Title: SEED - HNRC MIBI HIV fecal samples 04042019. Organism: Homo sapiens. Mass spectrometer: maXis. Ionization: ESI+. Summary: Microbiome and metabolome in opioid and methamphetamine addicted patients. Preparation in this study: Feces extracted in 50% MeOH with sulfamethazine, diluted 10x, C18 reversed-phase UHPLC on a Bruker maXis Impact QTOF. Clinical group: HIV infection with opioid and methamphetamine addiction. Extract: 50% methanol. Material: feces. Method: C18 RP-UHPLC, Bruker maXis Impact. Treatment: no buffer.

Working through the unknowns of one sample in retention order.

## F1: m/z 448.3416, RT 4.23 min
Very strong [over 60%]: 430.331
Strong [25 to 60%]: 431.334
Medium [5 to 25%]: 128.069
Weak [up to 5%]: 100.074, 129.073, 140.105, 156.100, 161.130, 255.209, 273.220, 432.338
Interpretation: Ion formula C27H46NO4+; adduct and structure open.

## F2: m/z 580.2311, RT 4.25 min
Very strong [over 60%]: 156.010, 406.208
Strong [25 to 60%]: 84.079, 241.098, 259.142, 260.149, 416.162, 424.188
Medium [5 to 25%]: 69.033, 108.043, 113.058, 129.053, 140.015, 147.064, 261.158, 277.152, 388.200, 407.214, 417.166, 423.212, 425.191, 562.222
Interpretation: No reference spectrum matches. Candidate ion formulas, none certain: C30H39NNaO7S+ 0.38; C32H40NO5P2+ 0.17. Small ions: 84.079 C5H10N+.

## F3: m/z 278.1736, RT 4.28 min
Very strong [over 60%]: 86.095 [C5H12N+ (*N1CCCCC1)], 112.073 [C6H10NO+ (*C(=O)N1CCCCC1)], 149.058 [C9H9O2+], 168.136 [C10H18NO+ (*CCCCC(=O)N1CCCCC1)], 278.173 [C16H24NO3+ (precursor)]
Strong [25 to 60%]: 123.042 [C7H7O2+ (*Cc1ccc(O)c(O)c1)], 131.047 [C9H7O+]
Medium [5 to 25%]: 69.069 [C5H9+], 103.051, 113.077, 119.083 [C9H11+], 133.063 [C9H9O+], 140.050, 147.078 [C10H11O+], 169.141, 193.084 [C11H13O3+ (*C(=O)CCCCc1ccc(O)c(O)c1)], 260.164 [C16H22NO2+]
Weak [up to 5%]: 84.080, 87.097, 105.068 [C8H9+], 124.045, 175.073
Interpretation: [M+H]+ of C16H23NO3, probably O=C(CCCCc1ccc(O)c(O)c1)N1CCCCC1. Likely class: Piperidines.
Structure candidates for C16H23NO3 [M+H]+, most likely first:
- O=C(CCCCc1ccc(O)c(O)c1)N1CCCCC1 0.75
- not listed 0.25

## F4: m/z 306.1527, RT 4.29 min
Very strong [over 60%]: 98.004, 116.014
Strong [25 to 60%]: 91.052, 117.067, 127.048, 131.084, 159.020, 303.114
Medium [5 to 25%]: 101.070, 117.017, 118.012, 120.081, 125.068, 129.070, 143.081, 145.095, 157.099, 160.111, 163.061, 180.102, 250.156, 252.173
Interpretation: Ion formula probably C12H21N5NaO3+. This spectrum alone may not be enough to confirm it.

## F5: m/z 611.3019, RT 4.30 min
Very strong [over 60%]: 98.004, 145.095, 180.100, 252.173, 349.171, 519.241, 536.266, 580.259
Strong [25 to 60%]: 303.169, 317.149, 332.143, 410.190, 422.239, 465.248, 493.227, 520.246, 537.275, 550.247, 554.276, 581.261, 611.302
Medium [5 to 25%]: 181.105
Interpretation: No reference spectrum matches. No formula scored well. Precursor loses CH5N to 580.259, C2H5NO2 to 536.266. Small ions: 145.095 C6H13N2O2+.

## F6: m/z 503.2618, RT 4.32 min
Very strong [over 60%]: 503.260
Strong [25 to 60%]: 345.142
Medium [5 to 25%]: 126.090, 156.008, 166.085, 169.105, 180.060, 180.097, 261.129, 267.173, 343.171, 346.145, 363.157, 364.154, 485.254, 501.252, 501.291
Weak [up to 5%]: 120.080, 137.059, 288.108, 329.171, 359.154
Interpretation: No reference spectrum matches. No formula scored well. Small ions: 120.080 C8H10N+.

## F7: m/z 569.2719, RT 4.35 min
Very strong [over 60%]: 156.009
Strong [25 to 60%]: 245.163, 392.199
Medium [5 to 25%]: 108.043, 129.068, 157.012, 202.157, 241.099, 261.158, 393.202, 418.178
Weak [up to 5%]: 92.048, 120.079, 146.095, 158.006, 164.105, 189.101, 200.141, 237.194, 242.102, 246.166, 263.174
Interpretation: Ion formula probably C27H42N3O8S+. The selected precursor is its M+1 isotope peak.

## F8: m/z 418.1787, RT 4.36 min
Very strong [over 60%]: 108.042 [C6H6NO+], 156.009 [C6H6NO2S+], 416.350
Strong [25 to 60%]: 92.048 [C6H6N+], 129.066
Medium [5 to 25%]: 86.096 [C5H12N+], 110.057, 120.079 [C8H10N+], 130.070, 131.083 [C10H11+], 137.055 [C3H9N2O4+], 146.096 [C10H12N+], 150.089 [C9H12NO+], 157.012, 158.009, 161.129, 168.101 [C9H14NO2+], 180.100 [C10H14NO2+], 202.159, 245.164, 261.159, 290.096 [C19H16NS+]
Interpretation: Tentatively CC(C)CN(CC1OC(=O)NC1Cc1ccccc1)S(=O)(=O)c1ccc(N)cc1 (C21H27N3O4S, [M+H]+). Likely class: Benzene and substituted derivatives.
Structure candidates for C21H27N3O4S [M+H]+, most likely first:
- CC(C)CN(CC1OC(=O)NC1Cc1ccccc1)S(=O)(=O)c1ccc(N)cc1 0.54
- CC(C)CN(CC(O)C(Cc1ccccc1)N=C=O)S(=O)(=O)c1ccc(N)cc1 0.07
- not listed 0.39

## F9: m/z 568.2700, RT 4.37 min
Very strong [over 60%]: 156.009 [C6H6NO2S+]
Medium [5 to 25%]: 108.042 [C6H6NO+], 120.079 [C8H10N+], 129.068 [C10H9+], 157.012, 202.157 [C14H20N+], 241.099, 245.163 [C15H21N2O+], 261.158 [C15H21N2O2+], 392.199, 393.202
Weak [up to 5%]: 92.048, 115.073, 146.094, 158.005, 164.105, 189.101 [C11H13N2O+], 200.142, 237.195, 246.166, 263.174, 418.179
Interpretation: C27H42N3O8S+; most likely C27H41N3O8S as [M+H]+. No structure assigned. Likely class: Benzene and substituted derivatives.

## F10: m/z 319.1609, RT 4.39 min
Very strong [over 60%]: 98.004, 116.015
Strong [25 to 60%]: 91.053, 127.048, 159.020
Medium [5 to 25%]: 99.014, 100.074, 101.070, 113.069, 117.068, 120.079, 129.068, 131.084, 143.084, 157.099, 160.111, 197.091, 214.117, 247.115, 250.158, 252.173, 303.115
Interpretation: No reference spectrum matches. No formula scored well. Small ions: 160.111 C11H14N+, 143.084 C11H11+, 101.070 C4H9N2O+.

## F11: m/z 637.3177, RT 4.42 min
Very strong [over 60%]: 606.274, 637.315 [C33H45N6O5S+ (precursor)]
Strong [25 to 60%]: 98.004 [C4H4NS+], 100.074 [C5H10NO+], 228.131 [C10H18N3O3+], 448.260, 493.226, 545.256 [C31H37N4O3S+], 550.249, 607.279
Medium [5 to 25%]: 127.046, 349.173, 361.192, 410.189, 446.245, 449.263, 491.267, 494.226, 519.209 [C27H31N6O3S+], 562.283, 580.297, 608.288 [C32H42N5O5S+]
Interpretation: Ion formula C33H45N6O5S+; adduct and structure open. Likely class: Carboxylic acids and derivatives.

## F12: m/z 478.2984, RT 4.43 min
Very strong [over 60%]: 380.330 [C27H42N+]
Strong [25 to 60%]: 381.334, 398.341 [C27H44NO+], 478.299 [C27H44NO4S+ (precursor)]
Medium [5 to 25%]: 399.344
Weak [up to 5%]: 180.100, 295.144, 382.335, 400.349
Interpretation: Ion formula probably C27H44NO4S+. Likely class: Steroids and steroid derivatives.

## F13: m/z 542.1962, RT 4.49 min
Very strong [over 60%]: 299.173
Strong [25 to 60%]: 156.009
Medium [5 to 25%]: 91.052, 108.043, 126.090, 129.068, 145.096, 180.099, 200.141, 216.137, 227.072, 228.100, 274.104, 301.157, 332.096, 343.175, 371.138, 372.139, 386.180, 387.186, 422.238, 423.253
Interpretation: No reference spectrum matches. No formula scored well.

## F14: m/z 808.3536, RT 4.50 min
Very strong [over 60%]: 606.275
Strong [25 to 60%]: 607.277
Medium [5 to 25%]: 98.004 [C4H4NS+], 448.258, 491.264, 545.259, 562.285, 608.277, 808.354
Weak [up to 5%]: 100.074, 197.090, 203.083, 214.117, 446.244, 449.262, 463.270, 492.268, 519.205, 546.264, 563.287, 609.278, 622.271
Interpretation: C40H54N7O7S2+; most likely C40H53N7O7S2 as [M+H]+. No structure assigned. Likely class: Carboxylic acids and derivatives.
Structure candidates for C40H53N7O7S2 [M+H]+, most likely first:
- CN(Cc1csc(C(C)(C)OO)n1)C(=O)NC(CCN1CCOCC1)C(=O)NC(CCC(Cc1ccccc1)NC(=O)OCc1cncs1)Cc1ccccc1 (in silico) 0.08
- CN(Cc1csc(C(C)(O)CO)n1)C(=O)NC(CCN1CCOCC1)C(=O)NC(CCC(Cc1ccccc1)NC(=O)OCc1cncs1)Cc1ccccc1 (in silico) 0.07
- not listed 0.85

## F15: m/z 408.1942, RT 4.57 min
Very strong [over 60%]: 125.105 [C7H13N2+], 156.009 [C6H6NO2S+]
Medium [5 to 25%]: 84.080 [C5H10N+], 98.005 [C4H4NS+], 108.043 [C6H6NO+], 117.068 [C9H9+], 120.079 [C8H10N+], 136.074 [C8H10NO+], 140.015 [C6H6NOS+], 145.062, 146.095 [C10H12N+], 150.089 [C9H12NO+], 157.013, 174.127 [C12H16N+], 176.137 [C7H18N3O2+], 234.171, 241.097, 390.184, 391.187, 408.194 [C20H30N3O4S+ (precursor)]
Weak [up to 5%]: 129.069 [C10H9+], 218.152 [C14H20NO+]
Interpretation: [M+H]+ of C20H29N3O4S; a weak lead is CC(C)(O)CN(CC(O)C(N)Cc1ccccc1)S(=O)(=O)c1ccc(N)cc1 or something close to it. Likely class: Benzene and substituted derivatives.
Structure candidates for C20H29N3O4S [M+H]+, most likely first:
- CC(C)(O)CN(CC(O)C(N)Cc1ccccc1)S(=O)(=O)c1ccc(N)cc1 0.36
- not listed 0.64

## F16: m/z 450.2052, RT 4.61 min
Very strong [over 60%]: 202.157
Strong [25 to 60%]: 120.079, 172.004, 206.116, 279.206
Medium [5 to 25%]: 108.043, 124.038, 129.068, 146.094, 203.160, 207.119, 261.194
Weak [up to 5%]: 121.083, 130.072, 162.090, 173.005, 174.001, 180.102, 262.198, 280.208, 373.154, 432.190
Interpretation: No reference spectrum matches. Candidate ion formulas, none certain: C18H32N3O10+ 0.14. Small ions: 129.068 C10H9+.

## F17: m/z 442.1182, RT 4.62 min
Very strong [over 60%]: 299.063, 442.118 [C20H19F2N3NaO5+ (precursor)]
Medium [5 to 25%]: 166.087 [C6H13FNO3+], 271.069, 300.066, 317.074
Weak [up to 5%]: 98.003, 124.073, 161.131, 168.098, 180.099, 201.095, 269.081, 272.073, 289.078, 297.125, 387.108, 420.140
Interpretation: [M+Na]+ of C20H19F2N3O5, probably Dolutegravir, CC1CCOC2Cn3cc(C(=O)NCc4ccc(F)cc4F)c(=O)c(O)c3C(=O)N12. Likely class: Pyridines and derivatives.
Structure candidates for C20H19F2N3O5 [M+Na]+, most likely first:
- Dolutegravir, CC1CCOC2Cn3cc(C(=O)NCc4ccc(F)cc4F)c(=O)c(O)c3C(=O)N12 0.85
- not listed 0.15

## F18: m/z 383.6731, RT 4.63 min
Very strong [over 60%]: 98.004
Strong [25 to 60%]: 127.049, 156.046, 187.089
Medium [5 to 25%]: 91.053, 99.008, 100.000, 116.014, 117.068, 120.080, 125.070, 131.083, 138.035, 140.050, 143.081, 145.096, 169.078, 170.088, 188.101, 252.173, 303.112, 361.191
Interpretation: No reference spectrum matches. No formula scored well. Small ions: 120.080 C8H10N+, 91.053 C7H7+.

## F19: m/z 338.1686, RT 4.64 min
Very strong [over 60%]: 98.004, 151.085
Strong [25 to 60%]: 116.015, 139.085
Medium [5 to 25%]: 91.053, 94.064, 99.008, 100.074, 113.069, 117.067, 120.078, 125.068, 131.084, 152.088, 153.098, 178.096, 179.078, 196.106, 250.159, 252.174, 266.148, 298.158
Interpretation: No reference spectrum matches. No formula scored well. Small ions: 131.084 C10H11+, 94.064 C6H8N+.

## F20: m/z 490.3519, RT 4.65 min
Very strong [over 60%]: 430.331
Strong [25 to 60%]: 273.220 [C19H29O+], 383.293 [C26H39O2+], 412.320 [C27H42NO2+], 431.334, 490.352 [C29H48NO5+ (precursor)]
Medium [5 to 25%]: 161.130 [C12H17+], 255.209 [C19H27+], 274.223, 384.296, 413.323, 432.338, 472.341 [C29H46NO4+], 473.347
Weak [up to 5%]: 121.064 [C8H9O+], 147.078, 161.094 [C11H13O+], 165.089 [C10H13O2+], 178.121, 179.104, 256.211, 401.303
Interpretation: C29H48NO5+; most likely C29H47NO5 as [M+H]+. No structure assigned. Likely class: Steroids and steroid derivatives.
Structure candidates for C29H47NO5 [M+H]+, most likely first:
- CC(=O)OC1CC(CO)CNC12OC1CC3C4CCC5CC(O)CCC5(C)C4CCC3(C)C1C2C (in silico) 0.15
- CC(=O)OC1CCC2(C)C(CCC3C2CCC2(C)C3CC3OC4(NCC(CO)CC4O)C(C)C32)C1 (in silico) 0.03
- not listed 0.82

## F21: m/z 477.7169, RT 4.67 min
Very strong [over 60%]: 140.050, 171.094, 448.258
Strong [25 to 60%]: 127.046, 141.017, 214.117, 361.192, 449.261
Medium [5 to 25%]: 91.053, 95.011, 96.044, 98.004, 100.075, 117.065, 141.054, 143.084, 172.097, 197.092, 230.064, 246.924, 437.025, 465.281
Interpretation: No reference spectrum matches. No formula scored well. Small ions: 143.084 C11H11+, 91.053 C7H7+.

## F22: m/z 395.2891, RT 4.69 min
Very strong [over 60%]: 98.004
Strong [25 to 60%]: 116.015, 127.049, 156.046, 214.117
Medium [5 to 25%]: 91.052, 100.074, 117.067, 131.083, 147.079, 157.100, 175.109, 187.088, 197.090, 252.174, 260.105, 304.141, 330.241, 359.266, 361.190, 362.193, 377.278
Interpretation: Ion formula probably C22H39N2O4+. A better scan would help confirm this.
